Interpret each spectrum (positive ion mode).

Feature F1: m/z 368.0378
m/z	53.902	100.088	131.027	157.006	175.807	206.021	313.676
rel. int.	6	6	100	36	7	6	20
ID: Likely formula C14H13N3O5S2 ([M+H]+, ion C14H14N3O5S2+). Estimated probability 0.75. Eluted at 201 s.
Fragment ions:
- 157.006 C5H5N2O2S+
- 131.027 C4H7N2OS+
Candidates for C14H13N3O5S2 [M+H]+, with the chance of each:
- 5'-hydroxymethyl-5'-desmethylmeloxicam, CN1C(C(=O)Nc2ncc(CO)s2)=C(O)c2ccccc2S1(=O)=O, p=38%
- CN1C(C(=O)Nc2ncc(CO)s2)C(=O)c2ccccc2S1(=O)=O (in silico), p=4%
- COC1=C(C(=O)Nc2ncc(CO)s2)NS(=O)(=O)c2ccccc21 (in silico), p=3%
- none of these, p=55%

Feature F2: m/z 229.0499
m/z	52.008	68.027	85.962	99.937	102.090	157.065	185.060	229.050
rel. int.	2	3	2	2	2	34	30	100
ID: [M+H]+ of C13H8O4; a weak lead is Urolithin, O=c1oc2cc(O)ccc2c2ccc(O)cc12 or something close to it. Estimated probability 0.66. Eluted at 146 s.
Fragment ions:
- 229.050 precursor
- 185.060 C12H9O2+ (CO2 lost)
- 157.065 C11H9O+ (C2O3 lost)
Candidates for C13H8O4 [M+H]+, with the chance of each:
- Urolithin, O=c1oc2cc(O)ccc2c2ccc(O)cc12, p=48%
- O=C(O)c1ccc(-c2ccc3cc2OO3)cc1, p=3%
- none of these, p=49%

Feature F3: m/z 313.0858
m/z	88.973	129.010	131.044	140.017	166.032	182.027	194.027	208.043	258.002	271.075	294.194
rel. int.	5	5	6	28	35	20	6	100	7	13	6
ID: Likely Acetaminophen mercapturate, CC(=O)Nc1ccc(O)c(SCC(NC(C)=O)C(=O)O)c1 (C13H16N2O5S, [M+H]+). Class: Carboxylic acids and derivatives. Estimated probability 0.73. Eluted at 90 s.
Fragment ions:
- 271.075 C11H15N2O4S+ (C2H2O lost)
- 208.043 C10H10NO2S+
- 194.027 C9H8NO2S+
- 182.027 C8H8NO2S+
- 166.032 C8H8NOS+
- 140.017 C6H6NOS+
Candidates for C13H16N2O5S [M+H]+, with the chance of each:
- Acetaminophen mercapturate, CC(=O)Nc1ccc(O)c(SCC(NC(C)=O)C(=O)O)c1, p=73%
- none of these, p=27%

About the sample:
Species: Homo sapiens
Instrument: Q Exactive
Sample: clinical group: osteoarthritis; material: plasma
Data set: 05122022 Osteoarthritis plasma
Keywords: plasma, arthritis
